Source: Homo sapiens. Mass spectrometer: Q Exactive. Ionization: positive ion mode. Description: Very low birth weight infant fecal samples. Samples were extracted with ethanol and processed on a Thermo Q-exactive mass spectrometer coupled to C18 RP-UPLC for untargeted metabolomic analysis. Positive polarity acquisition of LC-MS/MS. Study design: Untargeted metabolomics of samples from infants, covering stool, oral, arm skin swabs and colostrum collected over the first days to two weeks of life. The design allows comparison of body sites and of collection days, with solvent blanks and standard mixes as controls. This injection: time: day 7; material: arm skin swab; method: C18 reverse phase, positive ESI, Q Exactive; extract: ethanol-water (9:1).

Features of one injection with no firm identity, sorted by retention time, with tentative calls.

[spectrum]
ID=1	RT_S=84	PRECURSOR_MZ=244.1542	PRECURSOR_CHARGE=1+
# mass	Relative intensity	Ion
95.0493	23	C6H7O+
99.0441	12	C5H7O2+
109.0648	21	C7H9O+
123.0443	15	C7H7O2+
123.0804	10	C8H11O+
133.0285	12	C8H5O2+
137.0599	19
140.0467	65	C7H8O3+•
149.0963	17	C10H13O+ loss of C2H9NO3
151.0757	15	C9H11O2+ loss of C3H11NO2
155.0704	100	C8H11O3+ loss of C4H11NO
156.0737	15
165.0549	23
179.0706	12
181.0496	60
181.0858	12	C10H13O3+ loss of C2H9NO
182.0534	11
193.0500	27
195.0659	14
207.0655	22
215.0589	12
225.0756	18
-> C12H22NO4+; most likely C12H18O4 as [M+NH4]+. No structure assigned.

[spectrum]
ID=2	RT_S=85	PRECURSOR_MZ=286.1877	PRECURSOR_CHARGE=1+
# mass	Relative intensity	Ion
59.0497	2
74.0970	1
87.0442	100	C4H7O2+
88.0477	7
89.0599	1
131.0703	16	C6H11O3+
171.0323	1
185.0481	2
203.0594	1
217.0446	2
219.1228	22	C10H19O5+ loss of CH9NO2
220.1273	2
237.1337	7	C10H21O6+ loss of CH7NO
241.0754	8
259.0860	7
-> Best ion formula, uncertain: C11H28NO7+. This scan alone may not settle the call.

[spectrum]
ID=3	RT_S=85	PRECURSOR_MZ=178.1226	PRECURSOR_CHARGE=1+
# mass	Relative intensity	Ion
55.9349	2
56.9653	2
58.0656	19	C3H8N+
73.0287	5
91.0543	10	C7H7+ loss of C4H9NO
95.0853	2	C7H11+ loss of C4H5NO
99.0805	2
105.0335	6	C7H5O+ loss of C4H11N
119.0492	44	C8H7O+ loss of C3H9N
120.0526	4
125.9610	2
128.9508	8
131.0857	2	C10H11+ loss of CH5NO
135.9454	4
142.0944	6
146.9613	6
147.0442	2
149.0122	2
153.9560	2
155.9743	2
158.9619	2
178.1227	100	precursor
-> C11H16NO+; most likely C11H16NO as [M]+. No structure assigned.
Ranked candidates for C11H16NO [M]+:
  trimethyl(phenacyl)azanium, C[N+](C)(C)CC(=O)c1ccccc1 0.51
  not listed 0.49

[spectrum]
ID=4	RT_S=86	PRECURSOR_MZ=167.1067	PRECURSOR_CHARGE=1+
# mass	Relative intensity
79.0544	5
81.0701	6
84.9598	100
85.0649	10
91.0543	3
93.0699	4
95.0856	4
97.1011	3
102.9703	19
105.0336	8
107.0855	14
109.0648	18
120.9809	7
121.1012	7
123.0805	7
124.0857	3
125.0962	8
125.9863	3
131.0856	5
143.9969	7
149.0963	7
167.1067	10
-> C10H15O2+; most likely C10H14O2 as [M+H]+. No structure assigned. Much of the strong signal is not assigned to this ion.

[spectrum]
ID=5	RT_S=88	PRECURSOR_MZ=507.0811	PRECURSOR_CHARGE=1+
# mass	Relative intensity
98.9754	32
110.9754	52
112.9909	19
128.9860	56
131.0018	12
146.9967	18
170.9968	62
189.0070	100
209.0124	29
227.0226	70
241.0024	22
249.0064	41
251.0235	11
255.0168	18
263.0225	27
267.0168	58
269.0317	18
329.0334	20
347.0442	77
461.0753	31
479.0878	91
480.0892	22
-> Reads as metal adduct ion.

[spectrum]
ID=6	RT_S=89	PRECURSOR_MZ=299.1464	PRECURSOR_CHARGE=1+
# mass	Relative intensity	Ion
87.0442	9	C4H7O2+
89.0597	4	C4H9O2+
99.0440	1	C5H7O2+
100.1121	1
111.0415	1	C4H8NaO2+
133.0856	3	C6H13O3+
167.0687	2	C7H12NaO3+
175.0969	2	C8H15O4+
197.0784	3	C8H14NaO4+
225.1109	3
241.0155	1
241.1051	2	C10H18NaO5+ loss of C3H6O
251.1260	7	C12H20NaO4+ loss of CH4O2
252.1289	1
259.0261	2
281.1357	12	C13H22NaO5+ loss of H2O
282.1382	1
283.1747	1
299.1461	100	precursor
-> C13H24NaO6+; most likely C13H24O6 as [M+Na]+. No structure assigned. This scan alone may not settle the call.

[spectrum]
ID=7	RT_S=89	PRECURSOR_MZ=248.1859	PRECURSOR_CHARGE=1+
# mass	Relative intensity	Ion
85.0650	61	C5H9O+
93.0698	11	C7H9+
95.0856	11	C7H11+
107.0855	18	C8H11+
109.0648	14	C7H9O+
111.0806	8	C7H11O+
121.1012	13	C9H13+
124.0870	29
125.0970	11	C8H13O+
137.0601	13
139.1116	9	C9H15O+
149.0964	16	C10H13O+ loss of C2H13NO3
153.0912	15	C9H13O2+ loss of C3H13NO2
161.0960	9
167.1068	100	C10H15O2+ loss of C2H11NO2
168.1098	11
184.1055	16
185.1177	33	C10H17O3+ loss of C2H9NO
195.1018	10
213.1117	14
231.0603	11
248.1859	10	precursor
-> C12H26NO4+; most likely C12H22O4 as [M+NH4]+. No structure assigned.

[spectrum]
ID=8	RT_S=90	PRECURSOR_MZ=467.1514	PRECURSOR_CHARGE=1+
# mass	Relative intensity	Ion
73.0286	5	C3H5O2+
97.0287	4
106.1453	4
123.0448	6	C7H7O2+
133.0493	6	C5H9O4+
139.0391	19	C7H7O3+
155.0701	23	C8H11O3+
173.1164	4
179.0706	5	C10H11O3+
194.0278	3
223.0940	53	C10H16NaO4+
224.0988	4
225.1099	13	C10H18NaO4+
267.0912	7
267.1201	100	C12H20NaO5+
268.1234	15
291.0866	8	C15H15O6+
304.0916	4
305.0995	4	C14H18NaO6+
318.9967	4
383.8350	4
467.1494	65	precursor
-> Best ion formula, uncertain: C20H28NaO11+. This scan alone may not settle the call.
